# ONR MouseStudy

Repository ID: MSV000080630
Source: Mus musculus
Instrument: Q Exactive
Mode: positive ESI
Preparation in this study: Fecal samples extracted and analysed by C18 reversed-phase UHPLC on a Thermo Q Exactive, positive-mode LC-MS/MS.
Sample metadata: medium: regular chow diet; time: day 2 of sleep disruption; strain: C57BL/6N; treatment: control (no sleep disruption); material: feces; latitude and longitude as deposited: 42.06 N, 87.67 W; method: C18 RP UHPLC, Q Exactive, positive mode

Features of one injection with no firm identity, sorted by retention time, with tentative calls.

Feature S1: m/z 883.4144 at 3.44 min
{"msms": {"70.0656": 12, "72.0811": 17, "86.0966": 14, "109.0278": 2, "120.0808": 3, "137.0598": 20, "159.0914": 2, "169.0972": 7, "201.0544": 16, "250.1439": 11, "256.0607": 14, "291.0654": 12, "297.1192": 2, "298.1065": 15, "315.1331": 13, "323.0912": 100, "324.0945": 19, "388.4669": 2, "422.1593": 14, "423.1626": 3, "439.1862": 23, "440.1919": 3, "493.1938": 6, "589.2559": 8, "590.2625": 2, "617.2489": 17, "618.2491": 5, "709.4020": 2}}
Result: Low-mass fragments fit 86.0966 C5H12N+, 72.0811 C4H10N+, 70.0656 C4H8N+.

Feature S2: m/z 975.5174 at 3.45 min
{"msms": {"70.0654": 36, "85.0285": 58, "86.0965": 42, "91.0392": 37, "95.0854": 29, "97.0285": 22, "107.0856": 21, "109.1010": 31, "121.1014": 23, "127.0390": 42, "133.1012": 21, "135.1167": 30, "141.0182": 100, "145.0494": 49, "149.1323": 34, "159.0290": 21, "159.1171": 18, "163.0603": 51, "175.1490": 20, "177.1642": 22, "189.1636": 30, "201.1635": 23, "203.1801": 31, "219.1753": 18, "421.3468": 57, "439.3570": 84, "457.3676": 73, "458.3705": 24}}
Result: Low-mass fragments fit 159.1171 C12H15+, 149.1323 C11H17+, 135.1167 C10H15+, 133.1012 C10H13+, 109.1010 C8H13+, 107.0856 C8H11+, 95.0854 C7H11+, 91.0392 C3H7O3+, 86.0965 C5H12N+, 85.0285 C4H5O2+, 70.0654 C4H8N+.

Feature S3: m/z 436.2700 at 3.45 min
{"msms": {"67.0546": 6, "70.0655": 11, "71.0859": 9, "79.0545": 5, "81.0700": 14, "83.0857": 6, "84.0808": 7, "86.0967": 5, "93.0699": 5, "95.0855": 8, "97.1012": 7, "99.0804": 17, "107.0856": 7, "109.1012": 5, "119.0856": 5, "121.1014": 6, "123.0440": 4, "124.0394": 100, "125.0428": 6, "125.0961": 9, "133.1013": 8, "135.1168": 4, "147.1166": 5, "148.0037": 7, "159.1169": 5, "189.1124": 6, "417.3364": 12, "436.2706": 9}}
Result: Low-mass fragments fit 147.1166 C11H15+, 133.1013 C10H13+, 109.1012 C8H13+, 107.0856 C8H11+, 97.1012 C7H13+, 95.0855 C7H11+, 93.0699 C7H9+, 86.0967 C5H12N+, 84.0808 C5H10N+, 83.0857 C6H11+, 81.0700 C6H9+, 71.0859 C5H11+, 70.0655 C4H8N+, 67.0546 C5H7+. Ranked ion formulas (unconfirmed): C24H38NO6+ (91% of fragment height); C21H42NO6S+ (95% of fragment height).

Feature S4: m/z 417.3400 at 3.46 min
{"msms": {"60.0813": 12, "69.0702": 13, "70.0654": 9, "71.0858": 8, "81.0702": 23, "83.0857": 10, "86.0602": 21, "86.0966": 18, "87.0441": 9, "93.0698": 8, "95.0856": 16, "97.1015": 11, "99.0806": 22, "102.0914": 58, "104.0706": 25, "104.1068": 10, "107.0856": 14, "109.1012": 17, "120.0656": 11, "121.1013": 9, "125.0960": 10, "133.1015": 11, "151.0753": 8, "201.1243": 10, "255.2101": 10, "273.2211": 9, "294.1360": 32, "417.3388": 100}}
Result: Low-mass fragments fit 133.1015 C10H13+, 120.0656 C4H10NO3+, 109.1012 C8H13+, 107.0856 C8H11+, 104.1068 C5H14NO+, 104.0706 C4H10NO2+, 97.1015 C7H13+, 95.0856 C7H11+, 93.0698 C7H9+, 87.0441 C4H7O2+, 86.0966 C5H12N+, 86.0602 C4H8NO+, 83.0857 C6H11+, 81.0702 C6H9+, 71.0858 C5H11+, 70.0654 C4H8N+, 69.0702 C5H9+, 60.0813 C3H10N+.

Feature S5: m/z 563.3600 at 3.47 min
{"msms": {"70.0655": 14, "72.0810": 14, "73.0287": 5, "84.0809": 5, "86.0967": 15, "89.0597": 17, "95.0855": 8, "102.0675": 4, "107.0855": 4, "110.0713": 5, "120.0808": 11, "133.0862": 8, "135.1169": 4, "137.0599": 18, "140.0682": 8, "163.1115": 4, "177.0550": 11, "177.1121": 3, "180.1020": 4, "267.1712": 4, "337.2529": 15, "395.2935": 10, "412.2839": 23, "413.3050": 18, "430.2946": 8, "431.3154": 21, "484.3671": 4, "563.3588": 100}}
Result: Neutral losses: C5H8O4 to 431.3154. Low-mass fragments fit 135.1169 C10H15+, 120.0808 C8H10N+, 107.0855 C8H11+, 95.0855 C7H11+, 89.0597 C4H9O2+, 86.0967 C5H12N+, 84.0809 C5H10N+, 73.0287 C3H5O2+, 72.0810 C4H10N+, 70.0655 C4H8N+.

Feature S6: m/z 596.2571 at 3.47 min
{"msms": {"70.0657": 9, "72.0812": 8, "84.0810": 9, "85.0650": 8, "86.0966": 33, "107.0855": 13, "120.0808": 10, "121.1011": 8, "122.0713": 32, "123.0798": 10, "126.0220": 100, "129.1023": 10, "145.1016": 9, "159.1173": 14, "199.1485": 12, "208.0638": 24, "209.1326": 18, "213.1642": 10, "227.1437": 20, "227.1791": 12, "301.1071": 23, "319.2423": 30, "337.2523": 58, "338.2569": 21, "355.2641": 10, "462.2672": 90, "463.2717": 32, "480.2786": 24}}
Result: [M+H]+ of C26H45NO10S2; a weak lead is 3-Sulfocholyltaurine, CC(CCC(=O)NCCS(=O)(=O)O)C1CCC2C3C(O)CC4CC(OS(=O)(=O)O)CCC4(C)C3CC(O)C12C or something close to it. Likely class: Steroids and steroid derivatives. (p = 0.51).
Chance of each structure for C26H45NO10S2 [M+H]+: 3-Sulfocholyltaurine, CC(CCC(=O)NCCS(=O)(=O)O)C1CCC2C3C(O)CC4CC(OS(=O)(=O)O)CCC4(C)C3CC(O)C12C, p=0.14 | not listed, p=0.86
Peaks: 337.2523 = C24H33O+ | 319.2423 = C24H31+ | 227.1791 = C17H23+ | 227.1437 = C16H19O+ | 213.1642 = C16H21+ | 209.1326 = C16H17+ | 208.0638 = C7H14NO4S+ | 199.1485 = C15H19+ | 159.1173 = C12H15+ | 145.1016 = C11H13+ | 126.0220 = C2H8NO3S+ | 123.0798 = C8H11O+ | 120.0808 = C8H10N+ | 107.0855 = C8H11+ | 86.0966 = C5H12N+ | 85.0650 = C5H9O+ | 84.0810 = C5H10N+ | 72.0812 = C4H10N+ | 70.0657 = C4H8N+

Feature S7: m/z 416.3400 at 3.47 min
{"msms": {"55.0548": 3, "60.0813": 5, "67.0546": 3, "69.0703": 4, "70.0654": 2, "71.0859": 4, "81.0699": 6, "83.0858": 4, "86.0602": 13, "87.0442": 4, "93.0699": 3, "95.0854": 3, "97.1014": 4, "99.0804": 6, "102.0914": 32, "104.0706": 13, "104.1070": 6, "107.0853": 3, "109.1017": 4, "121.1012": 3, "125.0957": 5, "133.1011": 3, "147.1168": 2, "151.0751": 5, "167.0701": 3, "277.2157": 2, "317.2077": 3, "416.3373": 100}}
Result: Ion formula probably C23H46NO5+. A better scan would help confirm this. (p = 0.63).
Peaks: 416.3373 = precursor | 167.0701 = C9H11O3+ | 151.0751 = C9H11O2+ | 147.1168 = C11H15+ | 133.1011 = C10H13+ | 125.0957 = C8H13O+ | 109.1017 = C8H13+ | 107.0853 = C8H11+ | 104.1070 = C5H14NO+ | 104.0706 = C4H10NO2+ | 102.0914 = C5H12NO+ | 99.0804 = C6H11O+ | 97.1014 = C7H13+ | 95.0854 = C7H11+ | 93.0699 = C7H9+ | 87.0442 = C4H7O2+ | 86.0602 = C4H8NO+ | 83.0858 = C6H11+ | 81.0699 = C6H9+ | 71.0859 = C5H11+ | 70.0654 = C4H8N+ | 69.0703 = C5H9+ | 67.0546 = C5H7+ | 60.0813 = C3H10N+ | 55.0548 = C4H7+

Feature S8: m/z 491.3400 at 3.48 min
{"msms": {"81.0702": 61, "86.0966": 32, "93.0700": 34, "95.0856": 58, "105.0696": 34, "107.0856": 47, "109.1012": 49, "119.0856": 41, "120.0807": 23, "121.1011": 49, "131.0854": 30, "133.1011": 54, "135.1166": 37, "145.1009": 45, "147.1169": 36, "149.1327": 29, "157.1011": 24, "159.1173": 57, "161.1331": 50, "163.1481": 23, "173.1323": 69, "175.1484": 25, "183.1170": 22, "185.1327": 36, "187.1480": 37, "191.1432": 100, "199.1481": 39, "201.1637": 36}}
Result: Low-mass fragments fit 163.1481 C12H19+, 161.1331 C12H17+, 159.1173 C12H15+, 157.1011 C12H13+, 149.1327 C11H17+, 147.1169 C11H15+, 145.1009 C11H13+, 135.1166 C10H15+, 133.1011 C10H13+, 131.0854 C10H11+, 120.0807 C8H10N+, 119.0856 C9H11+, 109.1012 C8H13+, 107.0856 C8H11+, 105.0696 C8H9+, 95.0856 C7H11+, 93.0700 C7H9+, 86.0966 C5H12N+, 81.0702 C6H9+.
